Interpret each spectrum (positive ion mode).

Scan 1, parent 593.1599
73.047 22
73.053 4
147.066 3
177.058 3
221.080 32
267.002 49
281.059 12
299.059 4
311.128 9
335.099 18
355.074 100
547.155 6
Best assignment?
Reads as siloxane background ion. Retention time: 4.5 min.

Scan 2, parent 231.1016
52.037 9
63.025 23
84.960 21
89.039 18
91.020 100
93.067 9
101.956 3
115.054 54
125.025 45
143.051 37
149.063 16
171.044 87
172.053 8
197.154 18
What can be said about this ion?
Best ion formula, uncertain: C14H15O3+. Retention time: 4.6 min.
Peaks: 171.044 C11H7O2+ (C3H8O lost) | 125.025 C6H5O3+ (C8H10 lost) | 115.054 C9H7+ (C5H8O3 lost) | 89.039 C7H5+ (C7H10O3 lost)

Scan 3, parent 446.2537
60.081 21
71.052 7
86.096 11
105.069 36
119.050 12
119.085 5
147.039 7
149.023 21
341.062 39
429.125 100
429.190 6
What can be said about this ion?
Fragments with one fitting formula: 86.096 C5H12N+, 60.081 C3H10N+. Retention time: 5.2 min.

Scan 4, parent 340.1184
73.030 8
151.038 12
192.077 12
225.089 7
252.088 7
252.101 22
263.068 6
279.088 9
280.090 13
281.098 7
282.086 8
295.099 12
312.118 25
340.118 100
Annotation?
Neutral losses: CH3NO to 295.099. Fragments with one fitting formula: 73.030 C3H5O2+. Retention time: 4.5 min.

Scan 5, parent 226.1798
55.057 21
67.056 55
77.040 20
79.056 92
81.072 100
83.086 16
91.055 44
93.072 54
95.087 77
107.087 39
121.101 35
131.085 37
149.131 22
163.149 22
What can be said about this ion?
Ion formula C13H24NO2+; adduct and structure open. Retention time: 4.8 min.
Peaks: 163.149 C12H19+ (CH5NO2 lost) | 131.085 C10H11+ (C3H13NO2 lost) | 121.101 C9H13+ (C4H11NO2 lost) | 107.087 C8H11+ (C5H13NO2 lost) | 95.087 C7H11+ (C6H13NO2 lost) | 93.072 C7H9+ (C6H15NO2 lost) | 91.055 C7H7+ (C6H17NO2 lost) | 83.086 C6H11+ (C7H13NO2 lost) | 79.056 C6H7+ (C7H17NO2 lost) | 77.040 C6H5+ (C7H19NO2 lost) | 67.056 C5H7+ (C8H17NO2 lost)

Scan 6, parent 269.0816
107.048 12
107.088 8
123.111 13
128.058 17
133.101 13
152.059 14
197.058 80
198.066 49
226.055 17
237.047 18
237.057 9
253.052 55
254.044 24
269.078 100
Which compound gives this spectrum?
Neutral losses: CH4O to 237.057. Retention time: 4.7 min.

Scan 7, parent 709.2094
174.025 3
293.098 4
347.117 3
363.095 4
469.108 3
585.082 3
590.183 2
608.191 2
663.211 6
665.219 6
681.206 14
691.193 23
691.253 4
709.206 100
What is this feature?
Best ion formula, uncertain: C34H27F2N10O6+. Class: Benzene and substituted derivatives. Retention time: 4.5 min.
Peaks: 709.206 C34H27F2N10O6+ (precursor) | 691.193 C34H25F2N10O5+ (H2O lost) | 665.219 C33H27F2N10O4+ (CO2 lost) | 663.211 C33H25F2N10O4+ (CH2O2 lost) | 585.082 C25H11F2N10O6+ (C9H16 lost)
Chance of each structure for C34H26F2N10O6 [M+H]+: 14% CC(Cc1cc(NC(=O)c2ccc(-n3ccnc3)nn2)c(C(=O)O)cc1F)Cc1cc(NC(=O)c2ccc(-n3ccnc3)nn2)c(C(=O)O)cc1F | 12% O=C(Nc1cc(CCCCc2cc(C(=O)O)c(NC(=O)c3ccc(-n4ccnc4)nn3)cc2F)c(F)cc1C(=O)O)c1ccc(-n2ccnc2)nn1 | 10% O=C(Nc1cc(CCCCc2cc(NC(=O)c3ccc(-n4ccnc4)nn3)c(C(=O)O)cc2F)c(F)cc1C(=O)O)c1ccc(-n2ccnc2)nn1 | 5% Cn1nccc1-c1ccc(C(=O)Nc2cc(CCCc3cc(NC(=O)c4ccc(-n5ccnc5)nn4)c(C(=O)O)cc3F)c(F)cc2C(=O)O)nn1 | 59% none of these

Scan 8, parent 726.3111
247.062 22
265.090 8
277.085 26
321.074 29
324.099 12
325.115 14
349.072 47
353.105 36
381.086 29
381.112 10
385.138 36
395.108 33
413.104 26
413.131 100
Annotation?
Tentative formulas, best first: C36H49NNaO13+ 0.09. Retention time: 5.2 min.

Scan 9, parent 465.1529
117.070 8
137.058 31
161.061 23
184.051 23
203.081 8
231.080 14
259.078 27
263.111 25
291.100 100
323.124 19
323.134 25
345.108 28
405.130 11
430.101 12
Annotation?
Tentatively Dimeric coniferyl acetate, COc1cc(C2Oc3c(OC)cc(C=CCOC(C)=O)cc3C2COC(C)=O)ccc1O (C24H26O8, [M+Na]+). Retention time: 4.9 min.
Peaks: 405.130 C22H22NaO6+ (C2H4O2 lost) | 345.108 C20H18NaO4+ (C4H8O4 lost) | 323.124 C18H20NaO4+ (C6H6O4 lost) | 161.061 C10H9O2+ | 137.058 C6H10NaO2+ | 117.070 C9H9+
Chance of each structure for C24H26O8 [M+Na]+: 60% Dimeric coniferyl acetate, COc1cc(C2Oc3c(OC)cc(C=CCOC(C)=O)cc3C2COC(C)=O)ccc1O | 40% none of these

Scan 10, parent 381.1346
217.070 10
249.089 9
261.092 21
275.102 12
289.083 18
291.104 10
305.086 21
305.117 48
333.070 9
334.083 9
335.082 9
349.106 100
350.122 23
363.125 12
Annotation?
Best ion formula, uncertain: C22H21O6+. Retention time: 4.8 min.
Peaks: 363.125 C22H19O5+ (H2O lost) | 349.106 C21H17O5+ (CH4O lost) | 305.117 C20H17O3+ (C2H4O3 lost) | 291.104 C19H15O3+ (C3H6O3 lost) | 261.092 C18H13O2+ (C4H8O4 lost) | 217.070 C9H13O6+ (C13H8 lost)
Chance of each structure for C22H20O6 [M+H]+: 21% Phyllamyricin B, COCc1cc2cc(OC)c(OC)cc2c(-c2ccc3c(c2)OCO3)c1C=O | 9% COC(=O)c1ccc(-c2ccc(-c3ccc(O)cc3)c(OC)c2OC)cc1O | 6% COC(=O)c1cc(-c2ccc(-c3ccc(O)cc3)c(OC)c2OC)ccc1O | 3% COC1=CC2(Oc3ccc(-c4ccccc4OC)cc3C2=O)C(OC)=CC1O | 61% none of these

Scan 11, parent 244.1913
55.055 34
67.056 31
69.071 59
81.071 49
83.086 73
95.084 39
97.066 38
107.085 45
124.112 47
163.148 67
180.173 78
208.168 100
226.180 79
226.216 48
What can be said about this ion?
Likely formula C13H25NO3 ([M+H]+, ion C13H26NO3+). Class: Fatty Acyls. Retention time: 4.9 min.
Peaks: 226.180 C13H24NO2+ (H2O lost) | 163.148 C12H19+ (CH7NO3 lost) | 124.112 C8H14N+ (C5H12O3 lost) | 107.085 C8H11+ (C5H15NO3 lost) | 97.066 C6H9O+ (C7H17NO2 lost) | 83.086 C6H11+ (C7H15NO3 lost) | 81.071 C6H9+ (C7H17NO3 lost) | 69.071 C5H9+ (C8H17NO3 lost) | 55.055 C4H7+ (C9H19NO3 lost)
Chance of each structure for C13H25NO3 [M+H]+: 21% 13-amino-13-oxotridecanoic acid, NC(=O)CCCCCCCCCCCC(=O)O (in silico) | 79% none of these

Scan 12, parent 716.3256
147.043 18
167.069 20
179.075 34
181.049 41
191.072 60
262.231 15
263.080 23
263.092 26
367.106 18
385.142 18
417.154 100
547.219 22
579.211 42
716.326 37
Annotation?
Best ion formula, uncertain: C37H50NO13+. A better scan would help confirm this. Retention time: 5.1 min.
Peaks: 716.326 C37H50NO13+ (precursor) | 579.211 C28H35O13+ (C9H15N lost) | 547.219 C28H35O11+ (C9H15NO2 lost) | 417.154 C22H25O8+ | 385.142 C25H21O4+ | 367.106 C17H19O9+ | 263.092 C14H15O5+ | 191.072 C11H11O3+ | 181.049 C9H9O4+ | 147.043 C9H7O2+

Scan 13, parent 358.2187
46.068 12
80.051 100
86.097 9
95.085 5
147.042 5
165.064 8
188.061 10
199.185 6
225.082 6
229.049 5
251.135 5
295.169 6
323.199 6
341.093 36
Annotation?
Fragments with one fitting formula: 86.097 C5H12N+, 80.051 C5H6N+. Retention time: 4.5 min.

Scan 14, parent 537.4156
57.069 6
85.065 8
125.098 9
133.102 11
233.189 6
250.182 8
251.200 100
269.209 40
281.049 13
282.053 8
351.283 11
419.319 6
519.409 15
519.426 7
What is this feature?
Best ion formula, uncertain: C32H57O6+. Retention time: 5.2 min.
Peaks: 519.409 C32H55O5+ (H2O lost) | 419.319 C26H43O4+ (C6H14O2 lost) | 251.200 C16H27O2+ | 233.189 C16H25O+ | 133.102 C10H13+ | 125.098 C8H13O+ | 85.065 C5H9O+ | 57.069 C4H9+

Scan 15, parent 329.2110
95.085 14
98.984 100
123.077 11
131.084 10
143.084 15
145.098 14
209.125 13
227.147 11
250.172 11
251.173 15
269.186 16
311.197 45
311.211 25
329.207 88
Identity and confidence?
Unknown. Retention time: 4.5 min.

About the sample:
Source given for the study: unidentified soil organisms
MS platform: TripleTOF 5600
Run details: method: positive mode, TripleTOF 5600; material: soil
Title: Nitrogen deposition soil samples
